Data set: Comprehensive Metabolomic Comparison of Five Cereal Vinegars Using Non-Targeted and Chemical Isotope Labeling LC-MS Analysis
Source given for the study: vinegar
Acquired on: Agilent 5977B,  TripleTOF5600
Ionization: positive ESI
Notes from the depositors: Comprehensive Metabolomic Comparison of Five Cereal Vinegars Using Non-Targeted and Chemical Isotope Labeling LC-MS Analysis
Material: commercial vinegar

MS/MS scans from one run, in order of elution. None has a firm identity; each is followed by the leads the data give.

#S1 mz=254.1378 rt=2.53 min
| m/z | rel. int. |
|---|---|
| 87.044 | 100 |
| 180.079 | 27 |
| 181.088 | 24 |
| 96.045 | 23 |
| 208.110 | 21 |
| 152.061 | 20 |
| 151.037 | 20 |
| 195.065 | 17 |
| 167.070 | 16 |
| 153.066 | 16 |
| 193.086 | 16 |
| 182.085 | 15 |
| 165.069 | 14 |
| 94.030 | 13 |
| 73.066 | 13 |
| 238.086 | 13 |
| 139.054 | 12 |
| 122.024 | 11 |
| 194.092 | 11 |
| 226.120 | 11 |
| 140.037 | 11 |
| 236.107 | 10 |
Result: Ion C13H20NO4+, likely [M+H]+ of C13H19NO4; structure open.
Peak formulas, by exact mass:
- 226.120 = C12H18O4+•
- 208.110 = C12H16O3+•
- 195.065 = C10H11O4+ (C3H9N lost)
- 193.086 = C11H13O3+ (C2H7NO lost)
- 181.088 = C13H11N+•
- 180.079 = C10H12O3+•
- 167.070 = C9H11O3+ (C4H9NO lost)
- 165.069 = C13H9+ (H11NO4 lost)
- 139.054 = C11H7+
- 122.024 = C6H4NO2+
- 96.045 = C5H6NO+
- 87.044 = C4H7O2+
- 73.066 = C4H9O+

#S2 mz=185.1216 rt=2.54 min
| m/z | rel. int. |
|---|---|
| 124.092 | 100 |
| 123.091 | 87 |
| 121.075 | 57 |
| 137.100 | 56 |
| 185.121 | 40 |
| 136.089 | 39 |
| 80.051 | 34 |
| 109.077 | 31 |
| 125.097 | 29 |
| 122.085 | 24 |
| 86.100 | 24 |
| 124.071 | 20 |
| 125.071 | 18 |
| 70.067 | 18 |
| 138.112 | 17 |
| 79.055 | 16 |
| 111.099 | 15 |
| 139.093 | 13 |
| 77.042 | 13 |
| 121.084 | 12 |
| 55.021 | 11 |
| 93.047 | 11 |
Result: No confident match or formula.

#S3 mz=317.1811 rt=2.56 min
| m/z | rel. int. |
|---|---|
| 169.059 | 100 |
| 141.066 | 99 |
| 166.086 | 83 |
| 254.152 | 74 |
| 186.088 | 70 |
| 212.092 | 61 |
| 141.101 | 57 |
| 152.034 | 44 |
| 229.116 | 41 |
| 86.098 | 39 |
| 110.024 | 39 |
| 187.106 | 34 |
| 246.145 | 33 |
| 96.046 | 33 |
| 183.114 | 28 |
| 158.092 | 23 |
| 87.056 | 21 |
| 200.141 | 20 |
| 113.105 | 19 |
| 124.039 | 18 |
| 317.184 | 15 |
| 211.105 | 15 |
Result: Ion C13H25N4O5+, likely [M+H]+ of C13H24N4O5; structure open. This scan alone may not settle the call.
Ranked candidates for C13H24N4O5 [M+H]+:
- 0.11 Ala-Asn-Leu, CC(C)CC(NC(=O)C(CC(N)=O)NC(=O)C(C)N)C(=O)O
- 0.06 Ala-Asn-Ile, CCC(C)C(NC(=O)C(CC(N)=O)NC(=O)C(C)N)C(=O)O
- 0.83 something else
Peak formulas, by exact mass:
- 317.184 = C13H25N4O5+ (precursor)
- 254.152 = C12H20N3O3+ (CH5NO2 lost)
- 246.145 = C10H20N3O4+ (C3H5NO lost)
- 212.092 = C10H14NO4+
- 211.105 = C5H15N4O5+
- 186.088 = C7H12N3O3+
- 183.114 = C9H15N2O2+
- 166.086 = C9H12NO2+
- 158.092 = C6H12N3O2+
- 152.034 = C7H6NO3+
- 141.101 = C7H13N2O+
- 141.066 = C6H9N2O2+
- 124.039 = C6H6NO2+
- 110.024 = C5H4NO2+
- 87.056 = C3H7N2O+

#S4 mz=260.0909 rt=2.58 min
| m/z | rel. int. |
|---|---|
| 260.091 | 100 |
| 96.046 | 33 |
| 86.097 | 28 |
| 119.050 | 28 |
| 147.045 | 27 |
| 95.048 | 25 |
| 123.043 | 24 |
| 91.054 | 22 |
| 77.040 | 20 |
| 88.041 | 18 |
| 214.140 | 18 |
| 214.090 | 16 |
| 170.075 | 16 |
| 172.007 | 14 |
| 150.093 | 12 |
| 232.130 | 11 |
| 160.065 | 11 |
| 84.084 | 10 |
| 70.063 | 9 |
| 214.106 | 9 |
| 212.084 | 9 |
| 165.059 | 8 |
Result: Ion C14H14NO4+, likely [M+H]+ of C14H13NO4; structure open.

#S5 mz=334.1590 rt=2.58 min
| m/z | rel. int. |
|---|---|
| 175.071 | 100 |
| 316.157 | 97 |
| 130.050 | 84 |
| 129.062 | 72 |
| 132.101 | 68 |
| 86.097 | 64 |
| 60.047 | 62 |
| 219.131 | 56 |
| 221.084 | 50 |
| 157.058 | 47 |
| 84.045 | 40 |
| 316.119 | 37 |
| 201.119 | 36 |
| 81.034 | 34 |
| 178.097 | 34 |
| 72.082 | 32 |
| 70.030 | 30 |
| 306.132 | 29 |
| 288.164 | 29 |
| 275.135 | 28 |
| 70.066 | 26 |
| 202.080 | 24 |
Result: Low-mass fragments fit 130.050 C5H8NO3+, 86.097 C5H12N+, 84.045 C4H6NO+, 81.034 C5H5O+, 70.066 C4H8N+. Possible markers: 86.097 (leucine or isoleucine immonium), 84.045 (glutamate or glutamine fragment), 70.066 (proline immonium).

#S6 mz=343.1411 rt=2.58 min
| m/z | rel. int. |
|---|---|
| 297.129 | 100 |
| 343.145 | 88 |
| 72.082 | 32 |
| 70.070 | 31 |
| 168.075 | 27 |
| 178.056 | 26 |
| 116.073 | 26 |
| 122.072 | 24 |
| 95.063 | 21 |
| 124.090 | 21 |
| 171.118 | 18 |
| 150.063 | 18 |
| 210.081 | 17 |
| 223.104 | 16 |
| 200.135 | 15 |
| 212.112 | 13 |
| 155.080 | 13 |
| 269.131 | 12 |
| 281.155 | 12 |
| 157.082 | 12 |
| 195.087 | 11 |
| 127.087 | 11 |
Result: Low-mass fragments fit 171.118 C13H15+, 127.087 C6H11N2O+, 72.082 C4H10N+.

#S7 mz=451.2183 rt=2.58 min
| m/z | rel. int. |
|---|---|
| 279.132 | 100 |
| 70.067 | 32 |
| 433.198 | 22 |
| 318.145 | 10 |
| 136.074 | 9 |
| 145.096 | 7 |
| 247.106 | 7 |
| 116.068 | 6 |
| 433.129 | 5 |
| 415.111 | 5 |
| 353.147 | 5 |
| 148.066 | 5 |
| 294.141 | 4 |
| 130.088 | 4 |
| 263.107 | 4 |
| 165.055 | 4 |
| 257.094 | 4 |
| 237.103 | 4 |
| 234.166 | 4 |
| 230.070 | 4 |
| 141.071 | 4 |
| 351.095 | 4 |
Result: Best ion formula, uncertain: C21H31N4O7+.
Ranked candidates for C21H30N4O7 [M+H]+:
- 0.20 CC(N)C(=O)NC(C(=O)NC(Cc1ccc(O)cc1)C(=O)N1CCCC1C(=O)O)C(C)O
- 0.03 CC(NC(=O)C(N)C(C)O)C(=O)N1CCCC1C(=O)NC(Cc1ccc(O)cc1)C(=O)O (in silico)
- 0.77 something else
Peak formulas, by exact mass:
- 353.147 = C15H21N4O6+ (C6H10O lost)
- 318.145 = C16H20N3O4+
- 263.107 = C18H15O2+
- 257.094 = C14H13N2O3+
- 165.055 = C9H9O3+

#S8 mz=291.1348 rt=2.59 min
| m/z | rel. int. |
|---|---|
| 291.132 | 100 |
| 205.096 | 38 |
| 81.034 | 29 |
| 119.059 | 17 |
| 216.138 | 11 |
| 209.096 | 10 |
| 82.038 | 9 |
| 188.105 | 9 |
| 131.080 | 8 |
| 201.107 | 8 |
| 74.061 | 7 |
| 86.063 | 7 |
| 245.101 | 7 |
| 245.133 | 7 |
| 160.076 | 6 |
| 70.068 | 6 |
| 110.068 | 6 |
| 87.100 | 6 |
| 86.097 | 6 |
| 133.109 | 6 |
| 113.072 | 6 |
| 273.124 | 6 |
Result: Best ion formula, uncertain: C15H19N2O4+. The call may need more than this one scan.
Peak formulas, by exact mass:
- 291.132 = C15H19N2O4+ (precursor)
- 273.124 = C15H17N2O3+ (H2O lost)
- 216.138 = C14H18NO+ (CHNO3 lost)
- 205.096 = C11H13N2O2+ (C4H6O2 lost)
- 160.076 = C10H10NO+
- 131.080 = C5H11N2O2+
- 113.072 = C5H9N2O+
- 86.097 = C5H12N+
- 81.034 = C5H5O+
- 74.061 = C3H8NO+
